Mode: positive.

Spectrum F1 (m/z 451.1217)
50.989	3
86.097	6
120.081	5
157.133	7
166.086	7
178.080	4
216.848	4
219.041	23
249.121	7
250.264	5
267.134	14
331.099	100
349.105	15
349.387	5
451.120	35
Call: Best ion formula, uncertain: C21H23O11+. May be an in-source fragment. Retention time: 4.4 min.

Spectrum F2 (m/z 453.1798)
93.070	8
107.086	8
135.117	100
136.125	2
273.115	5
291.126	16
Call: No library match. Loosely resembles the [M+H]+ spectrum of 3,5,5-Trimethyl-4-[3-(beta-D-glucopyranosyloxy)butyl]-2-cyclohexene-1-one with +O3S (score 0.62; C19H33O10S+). Candidate ion formulas, none certain: C28H25N2O4+ 0.15; C19H33O10S+ 0.11. Neutral losses: C6H10O5 to 291.126. Fragments with one fitting formula: 135.117 C10H15+, 107.086 C8H11+, 93.070 C7H9+. Retention time: 4.5 min.

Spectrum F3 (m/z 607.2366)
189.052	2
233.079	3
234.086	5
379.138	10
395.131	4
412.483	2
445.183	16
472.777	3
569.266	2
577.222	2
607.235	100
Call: Tentatively COc1cc(CCCO)cc(OC)c1OC(CO)Cc1cc(OC)c(OC2OC(CO)C(O)C(O)C2O)c(OC)c1 or a related isomer (C28H40O13, [M+Na]+). Class: Lignan glycosides. Retention time: 4.6 min.
Peak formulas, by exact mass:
- 607.235 C28H40NaO13+ precursor
- 445.183 C22H30NaO8+
- 395.131 C17H24NaO9+
- 234.086 C11H15NaO4+•
- 233.079 C11H14NaO4+
- 189.052 C9H10NaO3+
Candidates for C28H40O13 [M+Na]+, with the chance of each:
- COc1cc(CCCO)cc(OC)c1OC(CO)Cc1cc(OC)c(OC2OC(CO)C(O)C(O)C2O)c(OC)c1: 0.50
- other: 0.50

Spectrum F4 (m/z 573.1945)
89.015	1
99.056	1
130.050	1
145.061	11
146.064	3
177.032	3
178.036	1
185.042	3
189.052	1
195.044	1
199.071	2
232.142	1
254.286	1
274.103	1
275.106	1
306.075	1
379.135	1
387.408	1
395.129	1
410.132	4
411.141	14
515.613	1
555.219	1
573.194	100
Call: Likely formula C27H34O12 ([M+Na]+, ion C27H34NaO12+). A better scan would help confirm this. Retention time: 4.7 min.
Peak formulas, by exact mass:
- 573.194 C27H34NaO12+ precursor
- 411.141 C21H24NaO7+
- 410.132 C21H23NaO7+•
- 379.135 C17H24NaO8+
- 195.044 C13H7O2+
- 189.052 C9H10NaO3+
- 185.042 C6H10NaO5+

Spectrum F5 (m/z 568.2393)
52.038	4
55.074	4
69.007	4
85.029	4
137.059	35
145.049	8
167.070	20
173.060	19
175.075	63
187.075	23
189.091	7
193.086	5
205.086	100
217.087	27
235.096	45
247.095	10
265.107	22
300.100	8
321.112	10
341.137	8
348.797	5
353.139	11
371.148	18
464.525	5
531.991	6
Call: Tentatively Isoeucommin A, COc1cc(C2OCC3C(c4cc(OC)c(O)c(OC)c4)OCC23)ccc1OC1OC(CO)C(O)C(O)C1O or a related isomer (C27H34O12, [M+NH4]+). Class: Lignan glycosides. Retention time: 4.7 min.
Peak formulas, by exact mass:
- 371.148 C21H23O6+
- 341.137 C20H21O5+
- 265.107 C14H17O5+
- 235.096 C13H15O4+
- 217.087 C13H13O3+
- 205.086 C12H13O3+
- 193.086 C11H13O3+
- 189.091 C12H13O2+
- 187.075 C12H11O2+
- 175.075 C11H11O2+
- 173.060 C11H9O2+
- 167.070 C9H11O3+
- 145.049 C6H9O4+
- 137.059 C8H9O2+
- 85.029 C4H5O2+
Candidates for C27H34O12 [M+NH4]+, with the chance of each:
- Isoeucommin A, COc1cc(C2OCC3C(c4cc(OC)c(O)c(OC)c4)OCC23)ccc1OC1OC(CO)C(O)C(O)C1O: 0.26
- Eucommin A, COc1cc(C2OCC3C(c4cc(OC)c(OC5OC(CO)C(O)C(O)C5O)c(OC)c4)OCC23)ccc1O: 0.11
- other: 0.63

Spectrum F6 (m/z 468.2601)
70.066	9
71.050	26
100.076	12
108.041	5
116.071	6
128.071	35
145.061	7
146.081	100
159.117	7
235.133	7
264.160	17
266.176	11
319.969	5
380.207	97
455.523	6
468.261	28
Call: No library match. Candidate ion formulas, none certain: C24H38NO8+ 0.72; C25H34N5O4+ 0.27. If C24H38NO8+: fragments: 380.207 C20H30NO6+, 266.176 C15H24NO3+, 264.160 C15H22NO3+, 235.133 C14H19O3+, 159.117 C12H15+, 71.050 C4H7O+. Retention time: 4.8 min.

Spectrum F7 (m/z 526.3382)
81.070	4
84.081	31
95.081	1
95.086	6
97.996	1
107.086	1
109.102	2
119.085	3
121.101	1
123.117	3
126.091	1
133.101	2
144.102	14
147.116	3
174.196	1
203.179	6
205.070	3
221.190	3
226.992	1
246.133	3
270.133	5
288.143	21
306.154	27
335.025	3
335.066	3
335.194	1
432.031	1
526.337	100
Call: Best ion formula, uncertain: C28H48NO8+. Retention time: 4.8 min.
Peak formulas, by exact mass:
- 526.337 C28H48NO8+ precursor
- 306.154 C13H24NO7+
- 288.143 C13H22NO6+
- 270.133 C13H20NO5+
- 246.133 C11H20NO5+
- 221.190 C15H25O+
- 205.070 C8H13O6+
- 203.179 C15H23+
- 147.116 C11H15+
- 144.102 C7H14NO2+
- 133.101 C10H13+
- 126.091 C7H12NO+
- 123.117 C9H15+
- 121.101 C9H13+
- 119.085 C9H11+
- 109.102 C8H13+
- 107.086 C8H11+
- 95.086 C7H11+
- 84.081 C5H10N+
- 81.070 C6H9+

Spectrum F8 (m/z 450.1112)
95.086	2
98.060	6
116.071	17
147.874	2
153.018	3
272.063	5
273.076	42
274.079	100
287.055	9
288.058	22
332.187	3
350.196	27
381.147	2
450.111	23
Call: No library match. Candidate ion formulas, none certain: C23H20N3O5S+ 0.34. Neutral losses: C6H10O5 to 288.058, C6H8O6 to 274.079. Fragments with one fitting formula: 116.071 C5H10NO2+, 98.060 C5H8NO+. Retention time: 5.0 min.

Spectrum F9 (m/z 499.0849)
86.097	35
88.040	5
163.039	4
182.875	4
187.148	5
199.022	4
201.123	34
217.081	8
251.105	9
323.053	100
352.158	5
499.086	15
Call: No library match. No formula scored well. Neutral losses: C6H8O6 to 323.053. Fragments with one fitting formula: 88.040 C3H6NO2+, 86.097 C5H12N+. Retention time: 5.0 min.

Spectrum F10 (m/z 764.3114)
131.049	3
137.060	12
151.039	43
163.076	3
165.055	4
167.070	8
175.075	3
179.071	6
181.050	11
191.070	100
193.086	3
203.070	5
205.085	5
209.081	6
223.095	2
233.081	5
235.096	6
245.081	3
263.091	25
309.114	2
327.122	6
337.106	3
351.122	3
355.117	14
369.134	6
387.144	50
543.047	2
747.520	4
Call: Tentatively COc1cc(C2OC(c3cc(OC)c(OC(CO)C(O)c4ccc(OC5OC(CO)C(O)C(O)C5O)c(OC)c4)c(OC)c3)C3COCC23)ccc1O or a related isomer (C37H46O16, [M+NH4]+). Class: Lignan glycosides. Retention time: 5.0 min.
Peak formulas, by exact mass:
- 387.144 C21H23O7+
- 369.134 C21H21O6+
- 355.117 C20H19O6+
- 327.122 C19H19O5+
- 263.091 C14H15O5+
- 235.096 C13H15O4+
- 233.081 C13H13O4+
- 209.081 C11H13O4+
- 205.085 C12H13O3+
- 203.070 C12H11O3+
- 191.070 C11H11O3+
- 181.050 C9H9O4+
- 179.071 C10H11O3+
- 167.070 C9H11O3+
- 151.039 C8H7O3+
- 137.060 C8H9O2+

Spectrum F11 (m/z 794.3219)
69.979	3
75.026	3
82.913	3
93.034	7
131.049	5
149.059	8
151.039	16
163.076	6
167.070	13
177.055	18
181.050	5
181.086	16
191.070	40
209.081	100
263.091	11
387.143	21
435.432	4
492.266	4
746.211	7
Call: Tentatively COc1cc(C(O)C(CO)Oc2c(OC)cc(C3OC(c4cc(OC)c(O)c(OC)c4)C4COCC34)cc2OC)ccc1OC1OC(CO)C(O)C(O)C1O or a related isomer (C38H48O17, [M+NH4]+). Class: Lignan glycosides. Retention time: 5.0 min.
Peak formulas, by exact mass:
- 492.266 C19H42NO13+
- 387.143 C21H23O7+
- 263.091 C14H15O5+
- 209.081 C11H13O4+
- 191.070 C11H11O3+
- 181.086 C10H13O3+
- 181.050 C9H9O4+
- 177.055 C10H9O3+
- 167.070 C9H11O3+
- 163.076 C10H11O2+
- 151.039 C8H7O3+
- 149.059 C9H9O2+
- 131.049 C9H7O+
- 93.034 C6H5O+

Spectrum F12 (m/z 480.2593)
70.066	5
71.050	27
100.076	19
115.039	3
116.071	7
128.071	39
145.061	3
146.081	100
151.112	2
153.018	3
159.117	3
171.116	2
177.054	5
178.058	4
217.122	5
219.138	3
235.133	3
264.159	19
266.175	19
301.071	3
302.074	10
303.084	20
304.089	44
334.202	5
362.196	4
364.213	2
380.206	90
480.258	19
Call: Best ion formula, uncertain: C25H38NO8+. Retention time: 5.1 min.
Peak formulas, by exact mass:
- 480.258 C25H38NO8+ precursor
- 380.206 C20H30NO6+
- 334.202 C19H28NO4+
- 266.175 C15H24NO3+
- 264.159 C15H22NO3+
- 217.122 C14H17O2+
- 177.054 C10H9O3+
- 146.081 C6H12NO3+
- 128.071 C6H10NO2+
- 116.071 C5H10NO2+
- 100.076 C5H10NO+
- 71.050 C4H7O+
- 70.066 C4H8N+

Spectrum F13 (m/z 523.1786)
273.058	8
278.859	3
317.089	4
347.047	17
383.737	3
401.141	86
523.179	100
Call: Best ion formula, uncertain: C23H32NaO12+. A better scan would help confirm this. Retention time: 5.1 min.
Peak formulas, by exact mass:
- 523.179 C23H32NaO12+ precursor
- 401.141 C16H26NaO10+
- 273.058 C9H14NaO8+

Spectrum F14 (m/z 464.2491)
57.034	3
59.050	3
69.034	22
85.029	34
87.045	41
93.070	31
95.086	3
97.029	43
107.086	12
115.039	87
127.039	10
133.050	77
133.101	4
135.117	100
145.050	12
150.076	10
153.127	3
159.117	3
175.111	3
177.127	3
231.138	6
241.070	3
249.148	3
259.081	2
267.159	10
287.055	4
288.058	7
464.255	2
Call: Tentatively CC1(C)C2C=C(COC3OC(COC4OCC(O)(CO)C4O)C(O)C(O)C3O)CC1C2 or a related isomer (C21H34O10, [M+NH4]+). Class: Prenol lipids. Retention time: 5.2 min.
Peak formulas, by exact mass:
- 267.159 C15H23O4+
- 231.138 C15H19O2+
- 150.076 C5H12NO4+
- 145.050 C6H9O4+
- 135.117 C10H15+
- 133.050 C5H9O4+
- 127.039 C6H7O3+
- 115.039 C5H7O3+
- 107.086 C8H11+
- 97.029 C5H5O2+
- 93.070 C7H9+
- 87.045 C4H7O2+
- 85.029 C4H5O2+
- 69.034 C4H5O+
Candidates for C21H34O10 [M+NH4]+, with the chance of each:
- CC1(C)C2CC=C(COC3OC(COC4OCC(O)(CO)C4O)C(O)C(O)C3O)C1C2: 0.07
- CC1(C)C2CC=C(COC3OC(COC4OC(CO)C(O)C4O)C(O)C(O)C3O)C1C2: 0.06
- CC1(C)C2C=C(COC3OC(COC4OCC(O)(CO)C4O)C(O)C(O)C3O)CC1C2: 0.06
- CC1(C)C2CC=C(COC3OC(COC4OCC(O)C(O)C4O)C(O)C(O)C3O)C1C2: 0.05
- other: 0.76

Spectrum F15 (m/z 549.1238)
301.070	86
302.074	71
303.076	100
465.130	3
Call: Best ion formula, uncertain: C25H25O14+. Retention time: 5.2 min.
Peak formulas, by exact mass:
- 301.070 C16H13O6+
Candidates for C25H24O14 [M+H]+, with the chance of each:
- COc1c(OC2OC(COC(=O)CC(=O)O)C(O)C(O)C2O)cc2oc(-c3ccc(O)cc3)cc(=O)c2c1O: 0.28
- COc1c(OC2OC(COC(=O)CC(=O)O)C(O)C(O)C2O)cc2occ(-c3ccc(O)cc3)c(=O)c2c1O: 0.05
- other: 0.67

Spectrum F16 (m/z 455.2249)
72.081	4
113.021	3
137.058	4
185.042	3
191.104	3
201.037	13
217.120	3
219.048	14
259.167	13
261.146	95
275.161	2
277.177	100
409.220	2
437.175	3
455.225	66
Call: Best ion formula, uncertain: C21H36NaO9+. Retention time: 5.2 min.
Peak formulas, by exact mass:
- 455.225 C21H36NaO9+ precursor
- 277.177 C15H26NaO3+
- 261.146 C14H22NaO3+
- 259.167 C15H24NaO2+
- 219.048 C6H12NaO7+
- 201.037 C6H10NaO6+

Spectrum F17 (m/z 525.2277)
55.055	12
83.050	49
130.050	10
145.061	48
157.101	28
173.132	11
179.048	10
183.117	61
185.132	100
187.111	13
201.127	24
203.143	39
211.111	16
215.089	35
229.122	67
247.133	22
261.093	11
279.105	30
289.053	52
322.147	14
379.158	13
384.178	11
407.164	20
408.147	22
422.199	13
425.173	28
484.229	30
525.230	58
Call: Likely formula C24H38O11 ([M+Na]+, ion C24H38NaO11+). A better scan would help confirm this. Retention time: 5.3 min.
Peak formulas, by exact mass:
- 525.230 C24H38NaO11+ precursor
- 384.178 C19H28O8+•
- 379.158 C14H28NaO10+
- 289.053 C9H14NaO9+
- 279.105 C9H20NaO8+
- 247.133 C15H19O3+
- 229.122 C15H17O2+
- 215.089 C8H16NaO5+
- 211.111 C15H15O+
- 203.143 C14H19O+
- 201.127 C14H17O+
- 187.111 C13H15O+
- 185.132 C14H17+
- 183.117 C14H15+
- 179.048 C13H7O+
- 173.132 C13H17+
- 157.101 C12H13+
- 83.050 C5H7O+
- 55.055 C4H7+

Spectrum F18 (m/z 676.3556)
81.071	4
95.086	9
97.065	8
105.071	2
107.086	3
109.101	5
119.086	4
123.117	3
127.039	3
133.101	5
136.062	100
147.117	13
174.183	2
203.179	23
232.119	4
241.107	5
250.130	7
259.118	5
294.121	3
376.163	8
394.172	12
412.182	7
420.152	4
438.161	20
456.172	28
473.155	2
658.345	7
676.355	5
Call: Best ion formula, uncertain: C32H54NO14+. A better scan would help confirm this. Retention time: 5.4 min.

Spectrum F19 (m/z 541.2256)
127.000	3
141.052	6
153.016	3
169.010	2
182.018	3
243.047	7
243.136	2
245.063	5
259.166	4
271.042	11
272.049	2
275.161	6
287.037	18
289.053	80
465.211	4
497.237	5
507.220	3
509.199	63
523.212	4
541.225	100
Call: Best ion formula, uncertain: C24H38NaO12+. Retention time: 5.4 min.
Peak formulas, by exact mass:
- 541.225 C24H38NaO12+ precursor
- 509.199 C23H34NaO11+ loss of CH4O
- 497.237 C23H38NaO10+ loss of CO2
- 289.053 C9H14NaO9+
- 287.037 C9H12NaO9+
- 275.161 C15H24NaO3+
- 271.042 C9H12NaO8+
- 259.166 C15H24NaO2+
- 245.063 C8H14NaO7+
- 243.047 C8H12NaO7+
- 141.052 C5H10NaO3+

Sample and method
Sample origin: Tanacetum parthenium
Acquired on: Orbitrap Fusion
Setting: botanical garden, adult live plants
Material: leaf
Project: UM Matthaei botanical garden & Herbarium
